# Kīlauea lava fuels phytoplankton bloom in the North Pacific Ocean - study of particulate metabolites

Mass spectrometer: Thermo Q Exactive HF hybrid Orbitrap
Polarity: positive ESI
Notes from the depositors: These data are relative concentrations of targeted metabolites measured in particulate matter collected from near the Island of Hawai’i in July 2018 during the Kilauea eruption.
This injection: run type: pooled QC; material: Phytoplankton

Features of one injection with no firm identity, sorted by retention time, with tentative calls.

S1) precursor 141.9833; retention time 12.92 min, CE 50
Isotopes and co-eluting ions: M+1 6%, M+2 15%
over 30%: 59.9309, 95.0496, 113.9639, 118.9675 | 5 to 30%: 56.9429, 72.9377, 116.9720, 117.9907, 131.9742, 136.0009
Reads as inorganic or metal-containing ion. (p = 0.80)

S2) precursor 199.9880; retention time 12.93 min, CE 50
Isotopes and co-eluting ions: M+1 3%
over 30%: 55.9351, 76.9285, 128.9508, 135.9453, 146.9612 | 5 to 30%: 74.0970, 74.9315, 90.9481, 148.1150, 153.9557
Reads as inorganic or metal-containing ion. (p = 0.80)

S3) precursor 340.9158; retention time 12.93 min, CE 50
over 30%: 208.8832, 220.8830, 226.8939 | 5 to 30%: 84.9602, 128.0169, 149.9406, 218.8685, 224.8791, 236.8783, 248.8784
Reads as inorganic or metal-containing ion. (p = 0.65)

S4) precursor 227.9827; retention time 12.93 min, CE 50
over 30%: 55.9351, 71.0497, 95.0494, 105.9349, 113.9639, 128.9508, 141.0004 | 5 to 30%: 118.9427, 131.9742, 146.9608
Reads as inorganic or metal-containing ion. (p = 0.65) The spectrum may be mixed.

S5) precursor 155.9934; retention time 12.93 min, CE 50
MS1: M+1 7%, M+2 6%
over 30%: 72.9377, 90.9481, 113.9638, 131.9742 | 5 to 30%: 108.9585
Reads as inorganic or metal-containing ion. (p = 0.80)

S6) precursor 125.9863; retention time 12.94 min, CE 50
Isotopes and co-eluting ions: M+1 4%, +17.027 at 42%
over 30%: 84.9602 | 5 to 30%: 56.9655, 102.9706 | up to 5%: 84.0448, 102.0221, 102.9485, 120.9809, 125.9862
Likely calcium adduct ion: CaC3H4NO2+. (p = 0.65)

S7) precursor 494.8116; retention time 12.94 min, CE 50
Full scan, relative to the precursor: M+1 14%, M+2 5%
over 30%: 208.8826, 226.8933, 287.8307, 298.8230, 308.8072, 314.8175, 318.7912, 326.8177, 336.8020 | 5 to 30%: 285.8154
Reads as inorganic or metal-containing ion. (p = 0.65)

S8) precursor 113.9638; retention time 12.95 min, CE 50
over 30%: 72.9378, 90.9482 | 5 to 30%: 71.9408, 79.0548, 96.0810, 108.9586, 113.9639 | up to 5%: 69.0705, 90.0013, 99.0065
Formula: undetermined. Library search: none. The spectrum may be mixed.
